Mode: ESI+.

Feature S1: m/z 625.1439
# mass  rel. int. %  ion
625.1423  23  C27H29O17+ precursor
465.0921  6
464.0880  26
463.0831  100  C21H19O12+
287.0937  9
287.0523  13
163.0396  4  C9H7O3+
[M+H]+ of C27H28O17; a weak lead is Luteolin 7-glucuronide-3'-glucoside, O=C(O)C1OC(Oc2cc(O)c3c(=O)cc(-c4ccc(O)c(OC5OC(CO)C(O)C(O)C5O)c4)oc3c2)C(O)C(O)C1O or something close to it. This scan alone may not settle the call. (p = 0.50). RT 287 s.

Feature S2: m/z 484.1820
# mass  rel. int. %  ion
305.0977  10
287.1133  6  C13H19O7+
181.0490  11  C9H9O4+
166.0525  6
165.0568  28
163.0374  28  C9H7O3+
147.0429  19  C9H7O2+
145.0457  8
137.0589  14  C8H9O2+
121.0272  6  C7H5O2+
119.0505  12  C8H7O+
106.0341  11
105.0326  100  C7H5O+
91.0535  6  C7H7+
Ion formula probably C22H30NO11+. (p = 0.76). RT 293 s.

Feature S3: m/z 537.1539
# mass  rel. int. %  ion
325.0917  14  C15H17O8+
307.0804  7  C15H15O7+
181.0501  7  C9H9O4+
177.0559  8  C10H9O3+
164.0420  13
163.0388  100  C9H7O3+
Ion formula probably C25H29O13+. This scan alone may not settle the call. (p = 0.53). RT 318 s.

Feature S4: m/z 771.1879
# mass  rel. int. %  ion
627.1306  6  C30H27O15+
626.1418  28
625.1369  100  C27H29O17+
464.0892  7
463.0874  59
287.0520  4
129.0509  3
Ion formula probably C33H39O21+. This scan alone may not settle the call. (p = 0.72). RT 326 s.

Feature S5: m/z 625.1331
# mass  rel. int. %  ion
625.1381  18  C27H29O17+ precursor
465.0962  5
464.0951  23
463.0866  100  C21H19O12+
326.0945  8
325.0912  21  C15H17O8+
287.0518  12
164.0411  4
163.1007  3
163.0386  46  C9H7O3+
147.0641  5  C6H11O4+
129.0532  5  C6H9O3+
[M+H]+ of C27H28O17; a weak lead is Luteolin 7-glucuronide-3'-glucoside, O=C(O)C1OC(Oc2cc(O)c3c(=O)cc(-c4ccc(O)c(OC5OC(CO)C(O)C(O)C5O)c4)oc3c2)C(O)C(O)C1O or something close to it. (p = 0.50). RT 335 s.

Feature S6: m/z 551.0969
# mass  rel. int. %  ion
305.0565  4
304.0561  15
303.0493  100  C15H11O7+
213.9750  4
177.0608  6
159.0291  10  C6H7O5+
147.0348  4
128.0469  3
127.0415  13
109.0254  5
105.0183  5  C3H5O4+
87.0052  4
85.0265  5  C4H5O2+
[M+H]+ of C24H22O15; probably Quercetin 3-O-malonylglucoside, O=C(O)CC(=O)OCC1OC(Oc2c(-c3ccc(O)c(O)c3)oc3cc(O)cc(O)c3c2=O)C(O)C(O)C1O or a near isomer. Likely class: Flavonoids. (p = 0.87). RT 377 s.

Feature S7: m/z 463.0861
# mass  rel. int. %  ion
463.0883  23  C21H19O12+ precursor
289.0561  4
288.0605  16
287.0543  100  C15H11O6+
249.0762  6  C13H13O5+
197.0821  10  C10H13O4+
179.0729  4
163.0411  5
145.0444  4
105.0315  25  C7H5O+
95.0471  3
Ion formula C21H19O12+; adduct and structure open. Likely class: Flavonoids. This scan alone may not settle the call. (p = 0.97). RT 421 s.
Candidates, with the chance of each: O=C(O)C1OC(Oc2cc3c(O)cc(O)cc3[o+]c2-c2ccc(O)c(O)c2)C(O)C(O)C1O as [M]+ (0.09) | O=C(O)C1OC(Oc2cc(O)c3cc(O)c(-c4ccc(O)c(O)c4)[o+]c3c2)C(O)C(O)C1O as [M]+ (0.05) | Luteolin 7-glucuronide, O=C(O)C1OC(Oc2cc(O)c3c(=O)cc(-c4ccc(O)c(O)c4)oc3c2)C(O)C(O)C1O as [M+H]+ (0.03) | none of these (0.83)

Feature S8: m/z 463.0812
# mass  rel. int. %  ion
288.0582  18
287.0537  100  C15H11O6+
197.0794  5  C10H13O4+
179.0732  4
105.0341  4  C7H5O+
Ion formula C21H19O12+; adduct and structure open. Likely class: Flavonoids. This scan alone may not settle the call. (p = 0.97). RT 423 s.
Candidates, with the chance of each: O=C(O)C1OC(Oc2cc3c(O)cc(O)cc3[o+]c2-c2ccc(O)c(O)c2)C(O)C(O)C1O as [M]+ (0.09) | O=C(O)C1OC(Oc2cc(O)c3cc(O)c(-c4ccc(O)c(O)c4)[o+]c3c2)C(O)C(O)C1O as [M]+ (0.05) | Luteolin 7-glucuronide, O=C(O)C1OC(Oc2cc(O)c3c(=O)cc(-c4ccc(O)c(O)c4)oc3c2)C(O)C(O)C1O as [M+H]+ (0.03) | none of these (0.83)

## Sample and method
Organism: Eremophila verticillata
Instrument: micrOTOF-Q II
Sample metadata: material: leaf extract; setting: southwestern temperate; phylogenetic clade: h3
Study: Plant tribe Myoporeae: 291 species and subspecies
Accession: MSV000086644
